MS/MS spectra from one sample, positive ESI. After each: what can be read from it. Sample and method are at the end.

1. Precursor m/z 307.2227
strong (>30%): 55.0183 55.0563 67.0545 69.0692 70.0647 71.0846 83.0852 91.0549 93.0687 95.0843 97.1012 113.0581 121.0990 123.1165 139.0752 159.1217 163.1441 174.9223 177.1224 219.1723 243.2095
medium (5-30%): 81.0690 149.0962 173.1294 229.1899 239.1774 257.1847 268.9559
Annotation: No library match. Formula: undetermined. Fragments with one fitting formula: 123.1165 C9H15+, 97.1012 C7H13+, 91.0549 C7H7+, 83.0852 C6H11+, 71.0846 C5H11+, 70.0647 C4H8N+, 69.0692 C5H9+, 67.0545 C5H7+, 55.0183 C3H3O+. Commonly read as 91.0549 (benzyl or tropylium), 70.0647 (proline immonium), though other structures fit.

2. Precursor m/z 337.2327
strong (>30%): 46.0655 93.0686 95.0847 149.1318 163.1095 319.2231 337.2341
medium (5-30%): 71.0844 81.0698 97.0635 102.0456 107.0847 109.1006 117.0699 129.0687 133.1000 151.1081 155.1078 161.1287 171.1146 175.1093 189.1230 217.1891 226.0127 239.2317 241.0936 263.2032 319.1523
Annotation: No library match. Candidate ion formulas, none certain: C15H33N2O6+, score 0.22. Losses from the precursor: H2O to 319.2231. Fragments with one fitting formula: 149.1318 C11H17+, 117.0699 C9H9+, 109.1006 C8H13+, 81.0698 C6H9+, 71.0844 C5H11+, 46.0655 C2H8N+.

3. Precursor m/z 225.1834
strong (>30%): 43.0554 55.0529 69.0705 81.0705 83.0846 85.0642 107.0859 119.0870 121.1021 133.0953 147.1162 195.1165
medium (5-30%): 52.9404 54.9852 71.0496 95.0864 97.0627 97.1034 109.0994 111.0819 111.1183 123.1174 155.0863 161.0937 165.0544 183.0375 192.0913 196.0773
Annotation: Best ion formula, uncertain: C14H25O2+. The call may need more than this one scan.
Fragment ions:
m/z 43.0554 C3H7+
m/z 55.0529 C4H7+
m/z 69.0705 C5H9+
m/z 71.0496 C4H7O+
m/z 81.0705 C6H9+
m/z 83.0846 C6H11+
m/z 85.0642 C5H9O+
m/z 95.0864 C7H11+
m/z 107.0859 C8H11+
m/z 121.1021 C9H13+
m/z 123.1174 C9H15+
m/z 147.1162 C11H15+ (loss of C3H10O2)

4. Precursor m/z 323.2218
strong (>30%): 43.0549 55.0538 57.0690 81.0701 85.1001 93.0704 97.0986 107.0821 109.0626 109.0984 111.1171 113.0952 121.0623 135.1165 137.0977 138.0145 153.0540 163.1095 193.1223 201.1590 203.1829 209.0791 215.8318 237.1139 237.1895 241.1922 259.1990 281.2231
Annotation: Ion formula C19H31O4+; adduct and structure open.

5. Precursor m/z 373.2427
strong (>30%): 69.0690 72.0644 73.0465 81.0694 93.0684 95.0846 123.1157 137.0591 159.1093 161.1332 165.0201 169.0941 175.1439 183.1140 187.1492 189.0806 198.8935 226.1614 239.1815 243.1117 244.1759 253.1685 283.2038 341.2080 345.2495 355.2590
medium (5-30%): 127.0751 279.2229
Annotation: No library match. Formula: undetermined. Fragments with one fitting formula: 161.1332 C12H17+, 81.0694 C6H9+, 69.0690 C5H9+.

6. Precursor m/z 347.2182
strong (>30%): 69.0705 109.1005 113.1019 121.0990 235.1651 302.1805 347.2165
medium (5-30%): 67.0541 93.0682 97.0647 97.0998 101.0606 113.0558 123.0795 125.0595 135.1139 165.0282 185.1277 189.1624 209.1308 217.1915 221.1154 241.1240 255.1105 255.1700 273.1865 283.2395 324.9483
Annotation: Best ion formula, uncertain: C16H31N2O6+. The call may need more than this one scan.

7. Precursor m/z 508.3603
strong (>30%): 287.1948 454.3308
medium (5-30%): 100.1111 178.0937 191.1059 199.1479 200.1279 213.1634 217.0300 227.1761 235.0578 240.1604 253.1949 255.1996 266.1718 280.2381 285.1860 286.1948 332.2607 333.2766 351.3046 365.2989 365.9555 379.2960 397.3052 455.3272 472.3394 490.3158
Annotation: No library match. Formula: undetermined. Losses from the precursor: 2 H2O to 472.3394. Fragments with one fitting formula: 100.1111 C6H14N+.

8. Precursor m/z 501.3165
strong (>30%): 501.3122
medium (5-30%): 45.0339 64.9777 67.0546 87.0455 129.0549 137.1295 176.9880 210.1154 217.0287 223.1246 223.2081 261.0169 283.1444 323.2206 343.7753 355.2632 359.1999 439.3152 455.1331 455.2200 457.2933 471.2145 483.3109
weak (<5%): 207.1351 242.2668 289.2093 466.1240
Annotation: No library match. Formula: undetermined. Fragments with one fitting formula: 67.0546 C5H7+, 45.0339 C2H5O+.

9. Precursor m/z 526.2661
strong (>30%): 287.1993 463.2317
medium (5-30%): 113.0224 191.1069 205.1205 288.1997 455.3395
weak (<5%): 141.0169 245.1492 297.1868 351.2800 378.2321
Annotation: Ion C26H40NO10+, likely [M+NH4]+ of C26H36O10; structure open.
Fragment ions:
m/z 113.0224 C5H5O3+
m/z 141.0169 C6H5O4+
m/z 191.1069 C12H15O2+
m/z 205.1205 C13H17O2+
m/z 287.1993 C19H27O2+
m/z 463.2317 C25H35O8+ (loss of CH5NO2)

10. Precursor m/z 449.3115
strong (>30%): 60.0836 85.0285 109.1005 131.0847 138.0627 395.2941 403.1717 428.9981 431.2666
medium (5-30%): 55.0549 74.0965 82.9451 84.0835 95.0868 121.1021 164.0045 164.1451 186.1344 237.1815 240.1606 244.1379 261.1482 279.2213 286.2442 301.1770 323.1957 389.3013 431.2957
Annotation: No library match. Formula: undetermined. Fragments with one fitting formula: 121.1021 C9H13+, 109.1005 C8H13+, 85.0285 C4H5O2+, 74.0965 C4H12N+, 55.0549 C4H7+.

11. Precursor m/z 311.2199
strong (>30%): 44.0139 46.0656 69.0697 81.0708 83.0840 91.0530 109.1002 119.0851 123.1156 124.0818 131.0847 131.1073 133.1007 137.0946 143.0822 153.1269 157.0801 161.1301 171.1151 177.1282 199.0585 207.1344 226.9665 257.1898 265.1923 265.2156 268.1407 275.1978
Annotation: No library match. Formula: undetermined. Losses from the precursor: 2 H2O to 275.1978. Fragments with one fitting formula: 133.1007 C10H13+, 131.1073 C7H15O2+, 119.0851 C9H11+, 81.0708 C6H9+, 69.0697 C5H9+, 46.0656 C2H8N+.

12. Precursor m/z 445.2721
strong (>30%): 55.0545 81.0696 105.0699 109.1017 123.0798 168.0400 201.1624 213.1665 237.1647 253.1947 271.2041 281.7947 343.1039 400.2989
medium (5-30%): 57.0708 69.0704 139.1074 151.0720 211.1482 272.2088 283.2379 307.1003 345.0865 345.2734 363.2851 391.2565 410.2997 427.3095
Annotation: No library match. Formula: undetermined. Fragments with one fitting formula: 109.1017 C8H13+, 105.0699 C8H9+, 81.0696 C6H9+, 69.0704 C5H9+, 57.0708 C4H9+, 55.0545 C4H7+.

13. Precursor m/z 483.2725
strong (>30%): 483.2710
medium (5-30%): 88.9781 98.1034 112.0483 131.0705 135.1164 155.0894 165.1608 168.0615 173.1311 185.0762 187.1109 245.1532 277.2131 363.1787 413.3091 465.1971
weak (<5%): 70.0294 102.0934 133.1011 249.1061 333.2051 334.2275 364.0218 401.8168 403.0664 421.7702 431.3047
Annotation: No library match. Formula: undetermined. Fragments with one fitting formula: 135.1164 C10H15+, 133.1011 C10H13+, 70.0294 C3H4NO+.

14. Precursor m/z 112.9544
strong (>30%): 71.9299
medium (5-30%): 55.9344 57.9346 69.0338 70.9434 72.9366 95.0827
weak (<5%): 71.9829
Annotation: Reads as inorganic or metal-containing ion.

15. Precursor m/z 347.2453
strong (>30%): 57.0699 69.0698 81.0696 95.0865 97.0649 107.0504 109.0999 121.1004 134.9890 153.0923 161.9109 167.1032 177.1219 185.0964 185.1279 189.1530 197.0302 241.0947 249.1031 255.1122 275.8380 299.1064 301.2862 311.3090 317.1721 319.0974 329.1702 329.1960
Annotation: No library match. Formula: undetermined. Fragments with one fitting formula: 95.0865 C7H11+, 81.0696 C6H9+, 69.0698 C5H9+, 57.0699 C4H9+.

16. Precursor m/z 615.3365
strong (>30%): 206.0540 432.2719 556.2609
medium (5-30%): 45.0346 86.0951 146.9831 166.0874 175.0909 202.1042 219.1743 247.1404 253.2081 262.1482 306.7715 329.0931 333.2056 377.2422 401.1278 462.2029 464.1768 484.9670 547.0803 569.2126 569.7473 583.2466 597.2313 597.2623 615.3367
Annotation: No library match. Formula: undetermined. Losses from the precursor: C3H9N to 556.2609. Fragments with one fitting formula: 86.0951 C5H12N+, 45.0346 C2H5O+.

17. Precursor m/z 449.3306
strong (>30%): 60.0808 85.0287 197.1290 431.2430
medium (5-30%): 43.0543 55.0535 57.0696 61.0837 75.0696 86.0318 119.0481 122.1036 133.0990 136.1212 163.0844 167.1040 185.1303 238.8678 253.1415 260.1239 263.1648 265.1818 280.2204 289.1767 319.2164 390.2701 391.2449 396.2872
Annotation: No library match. Formula: undetermined. Fragments with one fitting formula: 85.0287 C4H5O2+, 60.0808 C3H10N+, 57.0696 C4H9+, 55.0535 C4H7+, 43.0543 C3H7+. Commonly read as 85.0287 (the acylcarnitine marker), though other structures fit.

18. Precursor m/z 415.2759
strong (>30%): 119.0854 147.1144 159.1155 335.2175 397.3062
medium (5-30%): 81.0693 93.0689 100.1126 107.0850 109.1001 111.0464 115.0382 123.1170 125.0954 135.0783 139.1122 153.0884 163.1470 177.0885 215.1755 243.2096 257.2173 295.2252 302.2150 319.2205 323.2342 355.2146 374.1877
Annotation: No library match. Formula: undetermined. Fragments with one fitting formula: 139.1122 C9H15O+, 123.1170 C9H15+, 119.0854 C9H11+, 107.0850 C8H11+, 100.1126 C6H14N+, 81.0693 C6H9+.

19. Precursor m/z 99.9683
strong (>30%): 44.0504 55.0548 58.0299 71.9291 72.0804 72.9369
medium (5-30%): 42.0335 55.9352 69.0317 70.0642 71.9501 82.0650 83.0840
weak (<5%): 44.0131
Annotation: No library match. Formula: undetermined.

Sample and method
Organism or sample type: Homo sapiens
Acquired on: 6545 Q-TOF LC/MS
Study: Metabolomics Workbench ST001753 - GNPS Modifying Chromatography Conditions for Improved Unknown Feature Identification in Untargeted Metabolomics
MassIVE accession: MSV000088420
